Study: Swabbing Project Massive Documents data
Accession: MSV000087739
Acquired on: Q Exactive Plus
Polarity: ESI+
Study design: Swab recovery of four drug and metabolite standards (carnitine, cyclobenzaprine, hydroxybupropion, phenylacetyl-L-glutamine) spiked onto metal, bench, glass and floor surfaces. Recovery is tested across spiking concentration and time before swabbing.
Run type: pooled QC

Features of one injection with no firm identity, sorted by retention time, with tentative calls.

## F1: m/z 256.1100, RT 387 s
57.071:100[C4H9+] 70.075:83 69.071:73[C5H9+] 95.086:62[C7H11+] 211.143:58 81.070:48[C6H9+] 67.055:45[C5H7+] 55.055:43[C4H7+] 97.101:41[C7H13+] 109.101:39[C8H13+] 88.076:35[C4H10NO+] 83.086:34[C6H11+] 238.249:34 71.086:30[C5H11+]
Result: Ion formula probably C13H19ClNO2+. This scan alone may not settle the call.

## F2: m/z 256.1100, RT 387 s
70.075:100 57.071:99[C4H9+] 95.086:76[C7H11+] 69.070:76[C5H9+] 67.055:74[C5H7+] 81.070:51[C6H9+] 238.223:45 211.144:41 88.077:40[C4H10NO+] 71.049:40[C4H7O+] 83.086:39[C6H11+] 96.089:39 97.102:35[C7H13+] 96.052:34
Result: Ion formula probably C13H19ClNO2+. This scan alone may not settle the call.

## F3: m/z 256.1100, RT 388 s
57.071:100[C4H9+] 70.075:95 69.071:79[C5H9+] 102.092:58[C5H12NO+] 95.086:55[C7H11+] 83.086:55[C6H11+] 211.143:49 81.071:45[C6H9+] 220.215:43 67.055:40[C5H7+] 109.101:38[C8H13+] 60.082:34[C3H10N+] 96.090:32 86.097:30[C5H12N+]
Result: Ion formula probably C13H19ClNO2+. This scan alone may not settle the call.
